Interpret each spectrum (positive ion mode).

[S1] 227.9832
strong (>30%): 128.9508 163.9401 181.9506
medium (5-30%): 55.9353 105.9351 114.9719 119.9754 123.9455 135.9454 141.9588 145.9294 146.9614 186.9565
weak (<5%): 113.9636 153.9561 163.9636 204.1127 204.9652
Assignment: Likely inorganic or metal-containing ion. Elutes at 46.1 min.

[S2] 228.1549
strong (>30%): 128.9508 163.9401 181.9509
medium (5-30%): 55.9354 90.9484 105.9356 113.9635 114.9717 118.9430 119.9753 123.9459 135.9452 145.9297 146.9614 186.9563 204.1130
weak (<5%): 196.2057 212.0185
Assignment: Likely inorganic or metal-containing ion. Elutes at 46.1 min.

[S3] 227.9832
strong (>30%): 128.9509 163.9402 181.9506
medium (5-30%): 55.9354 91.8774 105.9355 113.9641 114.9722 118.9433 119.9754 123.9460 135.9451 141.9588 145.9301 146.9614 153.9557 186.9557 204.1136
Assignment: Likely inorganic or metal-containing ion. Elutes at 46.1 min.

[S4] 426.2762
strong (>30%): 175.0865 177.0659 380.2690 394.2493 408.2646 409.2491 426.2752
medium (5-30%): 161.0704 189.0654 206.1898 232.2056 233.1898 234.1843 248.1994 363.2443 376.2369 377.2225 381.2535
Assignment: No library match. Formula: undetermined. Mass differences fit NH3 to 409.2491, H2O to 408.2646, CH4O to 394.2493, CH3NO to 381.2535. Elutes at 46.1 min.

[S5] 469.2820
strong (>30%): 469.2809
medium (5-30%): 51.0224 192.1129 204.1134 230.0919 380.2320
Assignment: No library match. Ranked ion formulas (unconfirmed): C26H37N4O4+ (score 0.16, explains 100%). Elutes at 46.1 min.

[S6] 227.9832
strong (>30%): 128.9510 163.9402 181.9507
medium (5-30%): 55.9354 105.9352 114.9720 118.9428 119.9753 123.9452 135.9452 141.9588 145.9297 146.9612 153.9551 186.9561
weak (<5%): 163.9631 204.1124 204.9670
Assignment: Likely inorganic or metal-containing ion. Elutes at 46.2 min.

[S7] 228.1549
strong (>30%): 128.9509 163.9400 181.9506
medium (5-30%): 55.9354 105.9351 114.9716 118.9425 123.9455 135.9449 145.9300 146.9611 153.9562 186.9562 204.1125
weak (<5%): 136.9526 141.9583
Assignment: Likely inorganic or metal-containing ion. Elutes at 46.2 min.

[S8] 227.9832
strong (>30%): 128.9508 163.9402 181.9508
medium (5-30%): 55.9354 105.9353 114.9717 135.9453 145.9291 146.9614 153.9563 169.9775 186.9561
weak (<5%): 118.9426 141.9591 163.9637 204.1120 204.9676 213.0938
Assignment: Likely inorganic or metal-containing ion. Elutes at 46.2 min.

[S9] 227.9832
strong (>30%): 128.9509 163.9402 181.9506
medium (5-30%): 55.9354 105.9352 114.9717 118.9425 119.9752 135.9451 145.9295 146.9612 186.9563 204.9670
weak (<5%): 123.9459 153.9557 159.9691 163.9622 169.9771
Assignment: Likely inorganic or metal-containing ion. Elutes at 46.2 min.

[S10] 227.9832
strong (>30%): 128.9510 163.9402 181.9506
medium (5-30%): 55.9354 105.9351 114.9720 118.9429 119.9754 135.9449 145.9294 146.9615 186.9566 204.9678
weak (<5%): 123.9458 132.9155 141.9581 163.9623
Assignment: Likely inorganic or metal-containing ion. Elutes at 46.2 min.

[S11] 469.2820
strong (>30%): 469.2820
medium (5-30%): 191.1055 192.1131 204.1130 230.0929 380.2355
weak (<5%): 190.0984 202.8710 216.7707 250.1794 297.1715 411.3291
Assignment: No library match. Ranked ion formulas (unconfirmed): C26H37N4O4+ (score 0.11, explains 79%). Elutes at 46.2 min.

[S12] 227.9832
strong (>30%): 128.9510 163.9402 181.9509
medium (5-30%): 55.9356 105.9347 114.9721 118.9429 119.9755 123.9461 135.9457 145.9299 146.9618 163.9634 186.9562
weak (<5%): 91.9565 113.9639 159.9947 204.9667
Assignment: Likely inorganic or metal-containing ion. Elutes at 46.3 min.

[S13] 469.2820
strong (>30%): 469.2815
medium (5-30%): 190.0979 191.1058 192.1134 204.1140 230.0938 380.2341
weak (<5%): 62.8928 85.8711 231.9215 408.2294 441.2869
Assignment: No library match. Ranked ion formulas (unconfirmed): C26H37N4O4+ (score 0.16, explains 81%). Mass differences fit CO to 441.2869. Elutes at 46.3 min.

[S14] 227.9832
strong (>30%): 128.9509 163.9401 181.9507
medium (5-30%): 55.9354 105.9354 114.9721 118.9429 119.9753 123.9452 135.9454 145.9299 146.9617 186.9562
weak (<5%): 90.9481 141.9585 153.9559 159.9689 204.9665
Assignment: Likely inorganic or metal-containing ion. Elutes at 46.3 min.

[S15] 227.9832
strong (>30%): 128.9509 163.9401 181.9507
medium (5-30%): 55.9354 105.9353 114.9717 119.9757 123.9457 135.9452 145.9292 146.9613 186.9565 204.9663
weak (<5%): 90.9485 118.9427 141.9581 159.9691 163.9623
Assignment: Likely inorganic or metal-containing ion. Elutes at 46.3 min.

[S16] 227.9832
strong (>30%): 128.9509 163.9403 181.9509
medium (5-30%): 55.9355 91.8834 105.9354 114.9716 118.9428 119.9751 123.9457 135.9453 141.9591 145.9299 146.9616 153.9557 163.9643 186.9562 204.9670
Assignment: Likely inorganic or metal-containing ion. Elutes at 46.4 min.

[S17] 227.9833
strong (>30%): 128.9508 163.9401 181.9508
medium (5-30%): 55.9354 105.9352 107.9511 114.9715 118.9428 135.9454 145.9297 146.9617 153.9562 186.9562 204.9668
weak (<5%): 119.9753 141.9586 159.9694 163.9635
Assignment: Likely inorganic or metal-containing ion. Elutes at 46.4 min.

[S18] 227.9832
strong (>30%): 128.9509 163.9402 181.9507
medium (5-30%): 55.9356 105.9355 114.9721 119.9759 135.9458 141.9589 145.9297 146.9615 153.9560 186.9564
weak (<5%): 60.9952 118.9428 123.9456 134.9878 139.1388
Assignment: Likely inorganic or metal-containing ion. Elutes at 46.4 min.

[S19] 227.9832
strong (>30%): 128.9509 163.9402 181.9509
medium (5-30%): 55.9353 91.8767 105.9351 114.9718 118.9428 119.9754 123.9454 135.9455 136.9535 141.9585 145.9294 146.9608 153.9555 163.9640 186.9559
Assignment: Likely inorganic or metal-containing ion. Elutes at 46.4 min.

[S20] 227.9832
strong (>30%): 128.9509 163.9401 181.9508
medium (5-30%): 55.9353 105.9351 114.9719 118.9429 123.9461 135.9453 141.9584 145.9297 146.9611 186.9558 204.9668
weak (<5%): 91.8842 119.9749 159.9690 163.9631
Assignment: Likely inorganic or metal-containing ion. Elutes at 46.5 min.

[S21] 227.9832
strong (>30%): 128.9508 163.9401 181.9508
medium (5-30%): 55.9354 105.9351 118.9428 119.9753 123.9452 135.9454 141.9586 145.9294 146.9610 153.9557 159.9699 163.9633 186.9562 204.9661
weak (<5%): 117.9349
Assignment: Likely inorganic or metal-containing ion. Elutes at 46.5 min.

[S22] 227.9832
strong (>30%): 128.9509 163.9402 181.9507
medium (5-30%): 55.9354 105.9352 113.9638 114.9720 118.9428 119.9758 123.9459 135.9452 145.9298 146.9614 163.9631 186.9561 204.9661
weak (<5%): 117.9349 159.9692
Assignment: Likely inorganic or metal-containing ion. Elutes at 46.5 min.

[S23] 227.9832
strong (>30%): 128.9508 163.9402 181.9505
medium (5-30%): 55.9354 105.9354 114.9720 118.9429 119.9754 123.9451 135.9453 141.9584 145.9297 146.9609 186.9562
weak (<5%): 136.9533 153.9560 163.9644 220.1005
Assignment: Likely inorganic or metal-containing ion. Elutes at 46.5 min.

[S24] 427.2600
strong (>30%): 175.0866 [C10H11N2O+]
medium (5-30%): 177.0659 [C9H9N2O2+] 427.2626 [precursor]
weak (<5%): 91.8767
Assignment: Ion formula probably C25H35N2O4+. Elutes at 46.6 min.

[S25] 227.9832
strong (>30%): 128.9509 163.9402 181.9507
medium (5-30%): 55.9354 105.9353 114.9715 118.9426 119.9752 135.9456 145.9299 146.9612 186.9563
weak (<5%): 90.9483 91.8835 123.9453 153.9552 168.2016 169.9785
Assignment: Likely inorganic or metal-containing ion. Elutes at 46.6 min.

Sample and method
Organism: Streptomyces coelicolor
Acquired on: Diones UltiMate 3000
Preparation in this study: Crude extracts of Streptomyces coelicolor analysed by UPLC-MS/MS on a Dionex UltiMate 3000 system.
Data set: Streptomyces data August 2019
MassIVE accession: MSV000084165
